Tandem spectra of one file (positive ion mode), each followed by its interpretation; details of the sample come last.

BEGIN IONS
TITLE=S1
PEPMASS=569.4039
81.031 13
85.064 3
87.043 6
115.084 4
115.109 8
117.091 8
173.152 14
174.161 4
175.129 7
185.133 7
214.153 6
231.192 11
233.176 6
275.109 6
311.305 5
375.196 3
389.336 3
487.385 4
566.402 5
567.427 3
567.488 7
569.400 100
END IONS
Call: Best ion formula, uncertain: C30H58NaO8+. A better scan would help confirm this. Retention time: 515 s.

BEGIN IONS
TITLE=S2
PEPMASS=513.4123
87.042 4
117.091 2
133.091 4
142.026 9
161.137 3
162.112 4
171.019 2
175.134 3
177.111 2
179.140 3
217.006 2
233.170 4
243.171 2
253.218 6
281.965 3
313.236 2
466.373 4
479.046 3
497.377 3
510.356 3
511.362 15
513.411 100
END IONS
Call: Best ion formula, uncertain: C28H58NaO6+. This ion alone may not settle the call. Retention time: 515 s.

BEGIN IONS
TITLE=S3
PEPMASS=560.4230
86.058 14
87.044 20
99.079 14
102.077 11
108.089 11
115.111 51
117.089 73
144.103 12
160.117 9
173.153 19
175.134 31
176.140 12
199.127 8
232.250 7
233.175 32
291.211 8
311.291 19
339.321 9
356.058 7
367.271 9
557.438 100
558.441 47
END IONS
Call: Small ions: 87.044 C4H7O2+. Retention time: 515 s.

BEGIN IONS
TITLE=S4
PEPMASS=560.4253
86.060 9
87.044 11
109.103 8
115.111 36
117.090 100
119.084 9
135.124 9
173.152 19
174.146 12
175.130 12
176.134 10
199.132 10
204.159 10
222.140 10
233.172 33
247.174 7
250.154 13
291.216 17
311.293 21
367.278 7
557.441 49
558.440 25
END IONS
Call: Small ions: 87.044 C4H7O2+, 86.060 C4H8NO+. Retention time: 516 s.

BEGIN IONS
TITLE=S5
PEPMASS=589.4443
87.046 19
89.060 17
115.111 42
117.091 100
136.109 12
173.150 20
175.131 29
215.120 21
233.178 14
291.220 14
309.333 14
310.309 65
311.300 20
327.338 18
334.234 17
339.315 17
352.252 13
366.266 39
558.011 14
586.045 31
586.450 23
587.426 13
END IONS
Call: Best ion formula, uncertain: C36H61O6+. A better scan would help confirm this. Some main peaks are unassigned, so the spectrum may be mixed. Retention time: 520 s.

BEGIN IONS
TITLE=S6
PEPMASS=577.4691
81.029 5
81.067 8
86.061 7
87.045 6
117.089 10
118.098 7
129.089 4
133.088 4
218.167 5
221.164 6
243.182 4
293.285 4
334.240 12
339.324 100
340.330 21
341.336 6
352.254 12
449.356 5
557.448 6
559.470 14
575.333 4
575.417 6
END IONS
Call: Best ion formula, uncertain: C32H65O8+. A better scan would help confirm this. Estimated probability 0.79. Retention time: 521 s.
Annotated peaks: 339.324 C22H43O2+; 293.285 C20H37O+; 87.045 C4H7O2+

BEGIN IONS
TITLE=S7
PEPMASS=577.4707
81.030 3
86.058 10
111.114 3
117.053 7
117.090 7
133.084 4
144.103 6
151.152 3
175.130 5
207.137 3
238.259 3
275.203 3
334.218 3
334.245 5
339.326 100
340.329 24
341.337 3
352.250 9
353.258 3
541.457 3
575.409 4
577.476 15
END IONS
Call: Best ion formula, uncertain: C32H65O8+. A better scan would help confirm this. Estimated probability 0.79. Retention time: 521 s.
Annotated peaks: 339.326 C22H43O2+; 117.090 C6H13O2+

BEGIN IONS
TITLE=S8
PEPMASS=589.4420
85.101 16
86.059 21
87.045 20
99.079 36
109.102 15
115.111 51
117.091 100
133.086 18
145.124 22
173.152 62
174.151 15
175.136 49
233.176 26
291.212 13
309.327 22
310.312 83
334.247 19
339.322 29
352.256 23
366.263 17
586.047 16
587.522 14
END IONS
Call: Best ion formula, uncertain: C36H61O6+. A better scan would help confirm this. Some main peaks are unassigned, so the spectrum may be mixed. Retention time: 521 s.

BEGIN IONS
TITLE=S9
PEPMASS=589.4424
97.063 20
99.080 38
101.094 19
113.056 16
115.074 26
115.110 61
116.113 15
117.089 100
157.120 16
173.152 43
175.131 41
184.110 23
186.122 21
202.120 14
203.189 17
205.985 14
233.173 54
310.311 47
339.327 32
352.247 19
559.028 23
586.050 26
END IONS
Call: Best ion formula, uncertain: C36H61O6+. A better scan would help confirm this. Some main peaks are unassigned, so the spectrum may be mixed. Retention time: 522 s.

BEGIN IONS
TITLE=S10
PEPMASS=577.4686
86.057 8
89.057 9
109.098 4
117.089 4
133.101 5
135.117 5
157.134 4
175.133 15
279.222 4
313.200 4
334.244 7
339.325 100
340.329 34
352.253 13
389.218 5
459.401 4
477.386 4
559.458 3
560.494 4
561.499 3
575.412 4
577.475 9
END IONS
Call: Best ion formula, uncertain: C32H65O8+. A better scan would help confirm this. Estimated probability 0.79. Retention time: 522 s.
Annotated peaks: 339.325 C22H43O2+; 313.200 C17H29O5+; 175.133 C9H19O3+; 135.117 C10H15+; 133.101 C10H13+

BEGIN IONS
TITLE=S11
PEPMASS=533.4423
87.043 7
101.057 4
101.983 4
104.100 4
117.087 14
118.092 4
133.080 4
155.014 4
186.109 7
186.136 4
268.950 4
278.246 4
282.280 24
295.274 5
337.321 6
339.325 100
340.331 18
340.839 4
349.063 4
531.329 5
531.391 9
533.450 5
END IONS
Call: Likely formula C30H60O7 ([M+H]+, ion C30H61O7+). A better scan would help confirm this. Estimated probability 0.92. Retention time: 524 s.
Annotated peaks: 339.325 C22H43O2+ loss of C8H18O5; 87.043 C4H7O2+
Ranked candidates for C30H60O7 [M+H]+: 0.13 CCCCCCCCCCCCCCCCCCCC(=O)OCCOCCOCCOCCOCCO (in silico); 0.87 something else

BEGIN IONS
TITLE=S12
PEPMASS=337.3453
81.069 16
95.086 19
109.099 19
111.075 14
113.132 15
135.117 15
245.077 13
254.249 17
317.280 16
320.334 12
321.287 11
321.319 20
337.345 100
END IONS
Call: Best ion formula, uncertain: C23H45O+. A better scan would help confirm this. Retention time: 524 s.

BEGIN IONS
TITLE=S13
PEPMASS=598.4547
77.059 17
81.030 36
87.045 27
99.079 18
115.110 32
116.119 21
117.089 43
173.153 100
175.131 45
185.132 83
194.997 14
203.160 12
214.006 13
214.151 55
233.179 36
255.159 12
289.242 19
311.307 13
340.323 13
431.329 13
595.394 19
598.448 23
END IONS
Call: Best ion formula, uncertain: C30H64NO10+. A better scan would help confirm this. Retention time: 526 s.

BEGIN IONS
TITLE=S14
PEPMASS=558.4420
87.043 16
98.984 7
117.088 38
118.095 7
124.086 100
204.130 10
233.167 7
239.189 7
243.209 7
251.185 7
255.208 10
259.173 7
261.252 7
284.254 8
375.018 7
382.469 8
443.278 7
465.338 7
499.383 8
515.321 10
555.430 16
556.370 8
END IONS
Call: Small ions: 124.086 C6H10N3+. Retention time: 530 s.

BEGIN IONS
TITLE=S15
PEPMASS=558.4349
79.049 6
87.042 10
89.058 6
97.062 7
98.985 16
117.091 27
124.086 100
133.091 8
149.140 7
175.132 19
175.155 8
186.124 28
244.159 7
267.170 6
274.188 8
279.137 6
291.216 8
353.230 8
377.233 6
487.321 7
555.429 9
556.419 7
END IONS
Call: Small ions: 124.086 C6H10N3+, 117.091 C6H13O2+. Retention time: 533 s.

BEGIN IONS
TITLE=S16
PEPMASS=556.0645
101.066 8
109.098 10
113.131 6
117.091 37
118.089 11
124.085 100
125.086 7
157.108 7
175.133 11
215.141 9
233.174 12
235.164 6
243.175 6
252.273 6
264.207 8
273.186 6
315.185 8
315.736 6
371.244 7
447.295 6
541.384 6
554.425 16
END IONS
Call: Small ions: 157.108 C6H13N4O+, 117.091 C6H13O2+. Retention time: 533 s.

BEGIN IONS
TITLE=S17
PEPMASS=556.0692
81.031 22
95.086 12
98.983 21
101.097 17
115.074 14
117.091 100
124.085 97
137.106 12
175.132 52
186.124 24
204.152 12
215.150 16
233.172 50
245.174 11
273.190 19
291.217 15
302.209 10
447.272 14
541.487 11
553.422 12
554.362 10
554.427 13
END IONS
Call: Small ions: 101.097 C6H13O+, 95.086 C7H11+. Retention time: 536 s.

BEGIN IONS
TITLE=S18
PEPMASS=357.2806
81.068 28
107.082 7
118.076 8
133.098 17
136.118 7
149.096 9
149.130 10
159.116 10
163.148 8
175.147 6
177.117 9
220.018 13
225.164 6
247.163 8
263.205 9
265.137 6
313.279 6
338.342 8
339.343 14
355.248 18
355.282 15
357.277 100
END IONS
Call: Ion formula C24H37O2+; adduct and structure open. A better scan would help confirm this. Retention time: 537 s.

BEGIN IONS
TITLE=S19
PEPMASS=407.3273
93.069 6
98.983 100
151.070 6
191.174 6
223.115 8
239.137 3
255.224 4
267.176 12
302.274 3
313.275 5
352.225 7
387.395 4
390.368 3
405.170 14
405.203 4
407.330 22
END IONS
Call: Best ion formula, uncertain: C22H48O4P+. A better scan would help confirm this. Retention time: 541 s.

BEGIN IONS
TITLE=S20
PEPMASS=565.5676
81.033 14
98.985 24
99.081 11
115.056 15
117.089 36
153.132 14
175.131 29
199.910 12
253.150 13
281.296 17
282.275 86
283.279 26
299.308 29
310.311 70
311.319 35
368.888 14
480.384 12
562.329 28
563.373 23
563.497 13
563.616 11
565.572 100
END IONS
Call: No annotation. Retention time: 542 s.

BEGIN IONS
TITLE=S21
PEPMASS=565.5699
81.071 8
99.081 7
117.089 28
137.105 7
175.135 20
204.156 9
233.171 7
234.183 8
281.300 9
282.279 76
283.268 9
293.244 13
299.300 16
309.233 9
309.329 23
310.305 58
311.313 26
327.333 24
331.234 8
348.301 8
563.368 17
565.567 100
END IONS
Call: Best ion formula, uncertain: C36H73N2O2+. A better scan would help confirm this. Retention time: 542 s.

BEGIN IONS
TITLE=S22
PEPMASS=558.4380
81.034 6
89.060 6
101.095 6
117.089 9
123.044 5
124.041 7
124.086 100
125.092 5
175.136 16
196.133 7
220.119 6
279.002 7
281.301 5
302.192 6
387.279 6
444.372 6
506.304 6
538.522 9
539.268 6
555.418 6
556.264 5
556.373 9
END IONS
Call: Small ions: 123.044 C7H7O2+, 89.060 C4H9O2+, 81.034 C5H5O+. Retention time: 543 s.

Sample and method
Source: Homo sapiens
Mass spectrometer: maXis impact HD
Method: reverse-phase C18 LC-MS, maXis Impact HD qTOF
Extract: 90% ethanol-water
Material: stool (fecal swab)
Project: American Gut Phase 1 - Metabolomics
Repository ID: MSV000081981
